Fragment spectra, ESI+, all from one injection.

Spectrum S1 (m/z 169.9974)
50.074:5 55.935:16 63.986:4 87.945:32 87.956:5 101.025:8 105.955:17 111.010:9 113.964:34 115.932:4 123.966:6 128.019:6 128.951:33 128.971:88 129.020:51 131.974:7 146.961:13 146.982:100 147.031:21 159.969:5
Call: Likely inorganic or metal-containing ion. Elutes at 1491 s.

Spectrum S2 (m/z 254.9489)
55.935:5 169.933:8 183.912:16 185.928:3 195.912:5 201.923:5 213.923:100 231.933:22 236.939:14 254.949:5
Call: Likely inorganic or metal-containing ion. Elutes at 1492 s.

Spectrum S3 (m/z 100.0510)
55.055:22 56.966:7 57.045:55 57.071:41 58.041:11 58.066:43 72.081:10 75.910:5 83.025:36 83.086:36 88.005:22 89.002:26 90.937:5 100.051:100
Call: Ion formula probably C3H6N3O+. The call may need more than this one scan. Elutes at 1492 s.

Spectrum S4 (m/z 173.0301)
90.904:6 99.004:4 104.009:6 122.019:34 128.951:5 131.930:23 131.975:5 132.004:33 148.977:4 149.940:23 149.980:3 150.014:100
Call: Likely inorganic or metal-containing ion. Elutes at 1492 s.

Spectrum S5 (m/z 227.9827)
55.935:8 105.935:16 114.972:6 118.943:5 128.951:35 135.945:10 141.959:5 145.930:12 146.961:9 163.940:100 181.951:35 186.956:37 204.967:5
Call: Likely inorganic or metal-containing ion. Elutes at 1492 s.

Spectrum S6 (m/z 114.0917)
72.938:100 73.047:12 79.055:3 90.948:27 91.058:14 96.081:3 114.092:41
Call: Ion formula probably C6H12NO+. The call may need more than this one scan. Some main peaks are unassigned, so the spectrum may be mixed. Elutes at 1493 s.

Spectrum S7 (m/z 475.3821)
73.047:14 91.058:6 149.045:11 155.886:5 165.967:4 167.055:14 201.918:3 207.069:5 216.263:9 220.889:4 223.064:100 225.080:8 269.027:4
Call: Likely siloxane background ion. Elutes at 1493 s.

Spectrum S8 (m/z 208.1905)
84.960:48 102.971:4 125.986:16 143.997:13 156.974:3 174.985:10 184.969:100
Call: Likely inorganic or metal-containing ion. Elutes at 1493 s.

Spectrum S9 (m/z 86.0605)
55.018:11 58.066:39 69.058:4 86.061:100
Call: Ion formula probably C4H8NO+. Elutes at 1494 s.
Peak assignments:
55.018 C3H3O+ (loss of CH5N)
58.066 C3H8N+ (loss of CO)
86.061 C4H8NO+ (precursor)

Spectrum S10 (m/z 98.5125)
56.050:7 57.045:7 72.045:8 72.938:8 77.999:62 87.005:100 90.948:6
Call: Not annotated. Elutes at 1495 s.

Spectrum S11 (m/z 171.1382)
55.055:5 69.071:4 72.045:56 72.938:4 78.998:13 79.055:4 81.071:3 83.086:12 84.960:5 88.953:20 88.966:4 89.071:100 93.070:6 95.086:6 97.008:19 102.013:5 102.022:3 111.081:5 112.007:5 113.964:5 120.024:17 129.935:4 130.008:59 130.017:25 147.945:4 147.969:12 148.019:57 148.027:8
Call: Likely formula C10H18O2 ([M+H]+, ion C10H19O2+). Some main peaks are unassigned, so the spectrum may be mixed. Elutes at 1495 s.

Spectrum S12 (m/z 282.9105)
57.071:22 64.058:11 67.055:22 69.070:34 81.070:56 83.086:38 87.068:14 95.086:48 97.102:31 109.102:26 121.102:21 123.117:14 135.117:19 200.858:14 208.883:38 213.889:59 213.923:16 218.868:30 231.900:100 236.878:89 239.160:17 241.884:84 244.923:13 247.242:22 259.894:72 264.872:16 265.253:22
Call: Likely inorganic or metal-containing ion. Elutes at 1496 s.

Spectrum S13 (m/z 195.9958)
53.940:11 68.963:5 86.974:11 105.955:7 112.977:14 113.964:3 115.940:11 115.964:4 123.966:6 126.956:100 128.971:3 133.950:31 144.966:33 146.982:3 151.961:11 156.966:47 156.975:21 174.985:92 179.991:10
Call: Likely inorganic or metal-containing ion. Elutes at 1497 s.

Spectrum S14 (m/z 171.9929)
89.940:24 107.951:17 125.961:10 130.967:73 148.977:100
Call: Likely inorganic or metal-containing ion. Elutes at 1498 s.

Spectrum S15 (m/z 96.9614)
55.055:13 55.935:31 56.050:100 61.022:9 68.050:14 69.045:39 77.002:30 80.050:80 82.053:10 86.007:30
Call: Unassigned. Elutes at 1498 s.

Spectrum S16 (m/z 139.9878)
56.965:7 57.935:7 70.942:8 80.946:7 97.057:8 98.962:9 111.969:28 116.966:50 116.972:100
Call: Likely inorganic or metal-containing ion. Elutes at 1499 s.

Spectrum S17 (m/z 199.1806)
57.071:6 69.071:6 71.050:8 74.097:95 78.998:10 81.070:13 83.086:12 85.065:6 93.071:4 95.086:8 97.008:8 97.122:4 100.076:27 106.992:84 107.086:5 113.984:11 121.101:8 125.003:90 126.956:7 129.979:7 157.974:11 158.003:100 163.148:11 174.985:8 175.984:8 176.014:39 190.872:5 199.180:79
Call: Ion formula probably C11H23N2O+. This scan alone may not settle the call. Some main peaks are unassigned, so the spectrum may be mixed. Elutes at 1499 s.

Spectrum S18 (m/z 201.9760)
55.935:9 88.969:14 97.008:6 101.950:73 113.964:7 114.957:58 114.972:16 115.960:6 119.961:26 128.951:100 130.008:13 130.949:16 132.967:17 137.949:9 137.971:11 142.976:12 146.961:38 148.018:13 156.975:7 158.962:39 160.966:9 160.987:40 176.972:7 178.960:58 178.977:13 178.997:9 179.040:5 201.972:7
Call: Likely inorganic or metal-containing ion. Elutes at 1499 s.

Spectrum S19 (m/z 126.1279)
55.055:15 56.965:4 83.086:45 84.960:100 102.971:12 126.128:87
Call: The ion is C8H16N+. Elutes at 1499 s.

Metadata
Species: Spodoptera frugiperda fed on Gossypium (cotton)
MS platform: Q Exactive
Preparation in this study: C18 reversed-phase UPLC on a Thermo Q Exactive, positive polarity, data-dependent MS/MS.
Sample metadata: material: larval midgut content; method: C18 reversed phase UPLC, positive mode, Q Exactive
Title: Massive Cotton pos gutcontent faeces
